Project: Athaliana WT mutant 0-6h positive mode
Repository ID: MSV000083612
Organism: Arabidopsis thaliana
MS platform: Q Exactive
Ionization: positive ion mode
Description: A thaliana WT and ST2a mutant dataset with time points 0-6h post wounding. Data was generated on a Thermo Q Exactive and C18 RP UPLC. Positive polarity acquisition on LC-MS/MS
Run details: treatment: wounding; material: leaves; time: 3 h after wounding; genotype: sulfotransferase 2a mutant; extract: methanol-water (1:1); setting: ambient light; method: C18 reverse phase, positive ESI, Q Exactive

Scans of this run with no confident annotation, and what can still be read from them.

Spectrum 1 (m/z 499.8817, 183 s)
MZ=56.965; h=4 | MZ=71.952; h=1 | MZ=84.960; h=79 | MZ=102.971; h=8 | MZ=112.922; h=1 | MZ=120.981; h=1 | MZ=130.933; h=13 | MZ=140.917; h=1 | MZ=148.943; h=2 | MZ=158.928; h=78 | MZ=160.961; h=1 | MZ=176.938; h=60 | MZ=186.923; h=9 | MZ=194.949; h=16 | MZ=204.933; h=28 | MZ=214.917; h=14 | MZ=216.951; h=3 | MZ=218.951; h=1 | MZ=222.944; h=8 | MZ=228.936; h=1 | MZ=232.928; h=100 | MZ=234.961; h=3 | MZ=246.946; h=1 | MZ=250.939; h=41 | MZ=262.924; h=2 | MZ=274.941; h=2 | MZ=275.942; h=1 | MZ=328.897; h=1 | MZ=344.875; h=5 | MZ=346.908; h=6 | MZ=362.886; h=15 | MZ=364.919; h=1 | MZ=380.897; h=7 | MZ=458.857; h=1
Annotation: Reads as inorganic or metal-containing ion.

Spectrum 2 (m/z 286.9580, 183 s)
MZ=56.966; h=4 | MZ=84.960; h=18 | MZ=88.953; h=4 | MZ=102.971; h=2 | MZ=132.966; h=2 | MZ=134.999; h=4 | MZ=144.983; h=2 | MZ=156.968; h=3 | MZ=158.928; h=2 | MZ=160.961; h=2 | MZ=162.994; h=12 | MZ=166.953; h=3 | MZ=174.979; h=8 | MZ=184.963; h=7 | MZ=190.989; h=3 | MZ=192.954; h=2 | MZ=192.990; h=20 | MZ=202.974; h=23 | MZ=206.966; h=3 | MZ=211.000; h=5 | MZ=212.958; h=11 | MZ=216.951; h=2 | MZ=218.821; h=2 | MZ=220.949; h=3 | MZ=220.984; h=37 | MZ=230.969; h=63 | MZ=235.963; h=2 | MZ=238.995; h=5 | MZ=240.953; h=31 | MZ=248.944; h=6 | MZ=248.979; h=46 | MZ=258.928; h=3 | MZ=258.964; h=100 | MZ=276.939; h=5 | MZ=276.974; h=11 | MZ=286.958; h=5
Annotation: Reads as inorganic or metal-containing ion.

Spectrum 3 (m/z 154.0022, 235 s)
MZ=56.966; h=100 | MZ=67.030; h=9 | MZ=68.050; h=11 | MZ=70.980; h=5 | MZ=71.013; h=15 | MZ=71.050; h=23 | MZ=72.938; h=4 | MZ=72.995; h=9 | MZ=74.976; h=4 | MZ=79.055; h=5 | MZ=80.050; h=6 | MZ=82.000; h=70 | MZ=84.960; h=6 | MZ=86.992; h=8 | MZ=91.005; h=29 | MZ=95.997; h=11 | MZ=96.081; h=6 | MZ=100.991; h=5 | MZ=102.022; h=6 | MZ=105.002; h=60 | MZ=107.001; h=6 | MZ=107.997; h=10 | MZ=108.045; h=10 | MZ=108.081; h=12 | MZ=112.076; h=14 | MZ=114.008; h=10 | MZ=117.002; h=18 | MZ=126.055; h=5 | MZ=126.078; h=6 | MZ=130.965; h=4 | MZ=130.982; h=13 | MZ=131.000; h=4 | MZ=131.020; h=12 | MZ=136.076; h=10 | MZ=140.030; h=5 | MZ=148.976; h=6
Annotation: Not annotated.

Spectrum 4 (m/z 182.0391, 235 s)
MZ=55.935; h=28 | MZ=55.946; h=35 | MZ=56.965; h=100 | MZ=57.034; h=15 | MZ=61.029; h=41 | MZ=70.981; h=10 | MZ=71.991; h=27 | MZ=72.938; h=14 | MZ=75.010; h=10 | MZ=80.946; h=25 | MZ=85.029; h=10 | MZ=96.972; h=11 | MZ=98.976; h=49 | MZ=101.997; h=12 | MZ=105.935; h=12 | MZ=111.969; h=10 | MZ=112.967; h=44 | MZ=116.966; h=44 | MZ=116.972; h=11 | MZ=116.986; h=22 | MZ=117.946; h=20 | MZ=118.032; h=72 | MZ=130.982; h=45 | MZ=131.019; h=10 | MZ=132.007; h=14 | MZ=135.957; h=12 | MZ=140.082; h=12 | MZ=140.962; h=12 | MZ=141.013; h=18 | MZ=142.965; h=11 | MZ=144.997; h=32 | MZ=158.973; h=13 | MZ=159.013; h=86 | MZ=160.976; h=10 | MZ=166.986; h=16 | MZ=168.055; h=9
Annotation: Reads as inorganic or metal-containing ion.

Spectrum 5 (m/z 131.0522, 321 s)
MZ=53.941; h=2 | MZ=56.966; h=13 | MZ=56.989; h=2 | MZ=57.034; h=3 | MZ=60.056; h=2 | MZ=62.990; h=3 | MZ=63.007; h=2 | MZ=64.034; h=2 | MZ=71.013; h=3 | MZ=71.930; h=17 | MZ=72.045; h=2 | MZ=72.081; h=10 | MZ=72.938; h=6 | MZ=75.027; h=59; ann=C3H7S+ (loss of C3H4O) | MZ=84.960; h=52 | MZ=85.029; h=8 | MZ=85.048; h=8 | MZ=85.065; h=3 | MZ=89.940; h=5 | MZ=91.055; h=6 | MZ=93.037; h=100; ann=C3H9OS+ (loss of C3H2) | MZ=94.880; h=2 | MZ=97.008; h=8 | MZ=102.971; h=10 | MZ=107.951; h=5 | MZ=120.981; h=3 | MZ=125.961; h=5 | MZ=131.052; h=16; ann=precursor
Annotation: Best ion formula, uncertain: C6H11OS+. This spectrum alone may not be enough to confirm it.

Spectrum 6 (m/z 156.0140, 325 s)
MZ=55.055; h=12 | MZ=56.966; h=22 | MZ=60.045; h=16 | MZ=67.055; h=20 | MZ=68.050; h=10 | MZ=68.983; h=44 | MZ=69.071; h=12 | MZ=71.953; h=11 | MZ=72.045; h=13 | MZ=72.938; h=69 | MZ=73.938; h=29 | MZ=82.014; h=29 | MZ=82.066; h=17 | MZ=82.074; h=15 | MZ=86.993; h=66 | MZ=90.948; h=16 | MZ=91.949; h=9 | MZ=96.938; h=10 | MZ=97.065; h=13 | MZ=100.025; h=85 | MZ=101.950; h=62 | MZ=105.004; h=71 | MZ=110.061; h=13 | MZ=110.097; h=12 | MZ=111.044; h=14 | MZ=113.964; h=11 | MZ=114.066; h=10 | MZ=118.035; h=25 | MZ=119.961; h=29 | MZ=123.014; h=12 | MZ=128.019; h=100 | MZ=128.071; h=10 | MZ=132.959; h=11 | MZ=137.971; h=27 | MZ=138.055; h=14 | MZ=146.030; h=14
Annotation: Neutral losses: CO to 128.019, C2H2O3 to 82.014. Low-mass fragments fit 68.050 C4H6N+.

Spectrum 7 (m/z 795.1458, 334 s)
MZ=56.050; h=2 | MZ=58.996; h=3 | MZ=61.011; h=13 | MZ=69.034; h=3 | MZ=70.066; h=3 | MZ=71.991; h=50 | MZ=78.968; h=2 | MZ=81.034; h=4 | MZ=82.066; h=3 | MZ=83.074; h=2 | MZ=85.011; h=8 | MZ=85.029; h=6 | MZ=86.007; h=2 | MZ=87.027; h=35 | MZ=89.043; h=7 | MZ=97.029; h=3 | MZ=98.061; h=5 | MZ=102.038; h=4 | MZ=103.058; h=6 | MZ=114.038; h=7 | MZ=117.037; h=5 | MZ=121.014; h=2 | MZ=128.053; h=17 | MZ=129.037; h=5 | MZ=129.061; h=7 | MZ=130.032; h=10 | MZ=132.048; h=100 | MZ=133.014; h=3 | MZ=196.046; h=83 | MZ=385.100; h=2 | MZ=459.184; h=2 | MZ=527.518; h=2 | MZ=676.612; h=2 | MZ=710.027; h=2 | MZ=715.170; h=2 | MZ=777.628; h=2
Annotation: Low-mass fragments fit 98.061 C5H8NO+, 85.029 C4H5O2+.

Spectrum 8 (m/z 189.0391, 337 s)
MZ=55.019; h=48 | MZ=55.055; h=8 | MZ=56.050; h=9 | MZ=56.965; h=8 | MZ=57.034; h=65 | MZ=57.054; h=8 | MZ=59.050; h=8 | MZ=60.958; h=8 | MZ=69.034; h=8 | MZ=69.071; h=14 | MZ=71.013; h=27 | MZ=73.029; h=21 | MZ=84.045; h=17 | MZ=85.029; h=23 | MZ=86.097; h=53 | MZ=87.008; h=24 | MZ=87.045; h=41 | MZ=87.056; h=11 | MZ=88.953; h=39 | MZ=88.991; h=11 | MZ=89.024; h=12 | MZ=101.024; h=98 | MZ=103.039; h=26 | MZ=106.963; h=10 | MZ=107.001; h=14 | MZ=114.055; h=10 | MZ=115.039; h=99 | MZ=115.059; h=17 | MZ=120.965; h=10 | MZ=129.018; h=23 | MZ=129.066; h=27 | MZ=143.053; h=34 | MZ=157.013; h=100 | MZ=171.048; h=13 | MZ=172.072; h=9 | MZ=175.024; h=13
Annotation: Neutral losses: CH4O to 157.013, C2H4O2 to 129.018, C2H2O3 to 115.039, C3H2O3 to 103.039. Low-mass fragments fit 115.039 C5H7O3+, 103.039 C4H7O3+, 101.024 C4H5O3+, 89.024 C3H5O3+, 87.045 C4H7O2+, 87.008 C3H3O3+, 85.029 C4H5O2+, 84.045 C4H6NO+, 73.029 C3H5O2+, 71.013 C3H3O2+, 69.034 C4H5O+, 59.050 C3H7O+, 57.034 C3H5O+, 55.055 C4H7+, 55.019 C3H3O+. Often a marker: 84.045 (glutamate or glutamine fragment); isomers are possible.

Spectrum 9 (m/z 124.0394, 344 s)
MZ=52.920; h=1 | MZ=53.039; h=2; ann=C4H5+ (loss of C2HNO2) | MZ=54.035; h=1; ann=C3H4N+ (loss of C3H2O2) | MZ=56.965; h=1 | MZ=57.919; h=1 | MZ=67.030; h=1 | MZ=68.050; h=2; ann=C4H6N+ (loss of C2O2) | MZ=69.045; h=3 | MZ=70.094; h=1 | MZ=74.896; h=1 | MZ=76.882; h=1 | MZ=78.034; h=3; ann=C5H4N+ (loss of CH2O2) | MZ=80.050; h=23; ann=C5H6N+ (loss of CO2) | MZ=81.045; h=2 | MZ=81.907; h=1 | MZ=82.066; h=1 | MZ=83.061; h=3 | MZ=85.879; h=1 | MZ=88.934; h=1 | MZ=96.045; h=20; ann=C5H6NO+ (loss of CO) | MZ=97.008; h=1 | MZ=97.062; h=1 | MZ=100.025; h=1 | MZ=100.927; h=1 | MZ=101.026; h=3 | MZ=105.042; h=1 | MZ=107.061; h=1 | MZ=109.052; h=1 | MZ=112.040; h=4 | MZ=122.020; h=1 | MZ=124.040; h=100; ann=precursor
Annotation: [M+H]+ of C6H5NO2; probably nicotinic acid, O=C(O)c1cccnc1 or a near isomer.
Chance of each structure for C6H5NO2 [M+H]+: nicotinic acid, O=C(O)c1cccnc1 36%; Isonicotinic acid, O=C(O)c1ccncc1 7%; 1,4-dihydrofuro[3,4-b]pyrrol-6-one, O=C1OCc2cc[nH]c21 3%; not listed 54%

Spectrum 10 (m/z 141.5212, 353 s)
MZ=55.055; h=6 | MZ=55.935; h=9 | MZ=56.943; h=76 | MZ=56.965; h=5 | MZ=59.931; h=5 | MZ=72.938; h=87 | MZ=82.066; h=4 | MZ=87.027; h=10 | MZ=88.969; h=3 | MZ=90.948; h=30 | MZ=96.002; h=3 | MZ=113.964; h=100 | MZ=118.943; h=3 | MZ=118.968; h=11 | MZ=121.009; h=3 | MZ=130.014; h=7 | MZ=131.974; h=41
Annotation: Reads as inorganic or metal-containing ion.

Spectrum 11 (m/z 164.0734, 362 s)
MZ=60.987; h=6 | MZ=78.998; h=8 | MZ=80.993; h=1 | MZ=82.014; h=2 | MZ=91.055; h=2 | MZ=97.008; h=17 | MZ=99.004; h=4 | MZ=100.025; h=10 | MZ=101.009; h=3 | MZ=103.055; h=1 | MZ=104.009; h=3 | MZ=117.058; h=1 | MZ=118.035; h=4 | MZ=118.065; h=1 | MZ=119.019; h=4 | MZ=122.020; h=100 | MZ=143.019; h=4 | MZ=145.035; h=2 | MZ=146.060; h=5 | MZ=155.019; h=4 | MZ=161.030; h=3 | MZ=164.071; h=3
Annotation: Best ion formula, uncertain: C6H14NO2S+. Another ion of the same compound would help confirm this. Much of the strong signal is not assigned to this ion.

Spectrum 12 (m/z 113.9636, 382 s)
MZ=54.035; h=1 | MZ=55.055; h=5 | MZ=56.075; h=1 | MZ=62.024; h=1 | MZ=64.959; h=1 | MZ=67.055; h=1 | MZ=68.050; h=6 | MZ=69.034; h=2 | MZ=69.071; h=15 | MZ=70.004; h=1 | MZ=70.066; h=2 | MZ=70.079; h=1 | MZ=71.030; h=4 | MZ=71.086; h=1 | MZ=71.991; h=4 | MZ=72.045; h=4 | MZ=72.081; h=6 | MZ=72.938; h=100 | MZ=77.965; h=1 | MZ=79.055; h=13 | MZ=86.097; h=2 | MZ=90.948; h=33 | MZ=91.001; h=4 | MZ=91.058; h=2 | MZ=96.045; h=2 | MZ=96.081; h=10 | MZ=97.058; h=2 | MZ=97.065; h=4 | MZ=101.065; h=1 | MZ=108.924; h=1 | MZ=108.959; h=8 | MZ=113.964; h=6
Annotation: Probably not a sample metabolite as such: iron adduct ion, FeC2H4NO+.

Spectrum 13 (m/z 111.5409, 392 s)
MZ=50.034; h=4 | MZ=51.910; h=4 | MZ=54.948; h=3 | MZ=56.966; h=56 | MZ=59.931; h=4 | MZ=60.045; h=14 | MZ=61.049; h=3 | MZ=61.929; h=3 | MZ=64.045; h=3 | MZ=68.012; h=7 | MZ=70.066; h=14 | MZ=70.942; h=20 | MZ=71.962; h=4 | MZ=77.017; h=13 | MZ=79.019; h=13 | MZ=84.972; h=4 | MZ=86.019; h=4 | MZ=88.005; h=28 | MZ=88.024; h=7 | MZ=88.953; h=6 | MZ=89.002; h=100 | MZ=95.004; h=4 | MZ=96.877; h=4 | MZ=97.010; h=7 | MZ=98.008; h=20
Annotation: No confident match or formula.

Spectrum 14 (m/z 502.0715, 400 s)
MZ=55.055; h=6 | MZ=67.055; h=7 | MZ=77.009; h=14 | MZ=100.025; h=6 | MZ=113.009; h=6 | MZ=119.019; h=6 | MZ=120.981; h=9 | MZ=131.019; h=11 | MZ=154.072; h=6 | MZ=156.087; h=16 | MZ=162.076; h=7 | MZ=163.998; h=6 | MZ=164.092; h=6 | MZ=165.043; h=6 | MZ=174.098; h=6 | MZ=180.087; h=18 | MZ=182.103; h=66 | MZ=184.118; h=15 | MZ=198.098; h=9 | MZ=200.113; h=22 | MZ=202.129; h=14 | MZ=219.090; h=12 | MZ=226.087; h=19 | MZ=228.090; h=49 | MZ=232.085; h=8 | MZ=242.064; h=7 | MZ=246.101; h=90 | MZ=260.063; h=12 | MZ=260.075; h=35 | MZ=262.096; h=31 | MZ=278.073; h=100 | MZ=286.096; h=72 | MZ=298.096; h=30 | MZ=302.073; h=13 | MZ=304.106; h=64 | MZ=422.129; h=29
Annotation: Low-mass fragments fit 67.055 C5H7+, 55.055 C4H7+.

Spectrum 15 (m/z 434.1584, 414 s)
MZ=54.035; h=6; ann=C3H4N+ | MZ=58.996; h=30; ann=C2H3S+ | MZ=59.050; h=10; ann=C3H7O+ | MZ=63.062; h=5 | MZ=64.064; h=6 | MZ=69.034; h=100; ann=C4H5O+ | MZ=76.022; h=95; ann=C2H6NS+ | MZ=79.055; h=18; ann=C6H7+ | MZ=81.071; h=42; ann=C6H9+ | MZ=84.045; h=35; ann=C4H6NO+ | MZ=84.900; h=5 | MZ=106.116; h=5 | MZ=109.065; h=21; ann=C7H9O+ | MZ=116.017; h=14; ann=C4H6NOS+ | MZ=127.076; h=16; ann=C7H11O2+ | MZ=127.139; h=5 | MZ=130.050; h=21; ann=C5H8NO3+ | MZ=139.937; h=5 | MZ=162.022; h=51; ann=C5H8NO3S+ | MZ=172.804; h=5 | MZ=177.033; h=11; ann=C5H9N2O3S+ | MZ=179.049; h=46 | MZ=216.884; h=23 | MZ=221.229; h=5 | MZ=233.059; h=20 | MZ=239.254; h=5 | MZ=308.091; h=5 | MZ=346.986; h=5
Annotation: Best ion formula, uncertain: C17H28N3O8S+. Class: Carboxylic acids and derivatives.

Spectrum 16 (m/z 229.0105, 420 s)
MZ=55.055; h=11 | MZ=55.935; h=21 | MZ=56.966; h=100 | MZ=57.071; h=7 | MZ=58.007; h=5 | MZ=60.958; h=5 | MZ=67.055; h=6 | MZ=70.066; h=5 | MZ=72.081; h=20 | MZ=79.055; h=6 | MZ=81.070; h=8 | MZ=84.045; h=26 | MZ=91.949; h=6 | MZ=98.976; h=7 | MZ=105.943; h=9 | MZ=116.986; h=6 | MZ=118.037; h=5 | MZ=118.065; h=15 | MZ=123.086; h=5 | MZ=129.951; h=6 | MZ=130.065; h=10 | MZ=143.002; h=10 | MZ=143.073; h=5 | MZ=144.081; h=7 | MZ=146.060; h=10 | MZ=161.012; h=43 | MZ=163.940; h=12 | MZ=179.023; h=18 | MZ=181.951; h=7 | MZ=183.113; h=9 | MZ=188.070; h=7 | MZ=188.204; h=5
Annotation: No annotation.
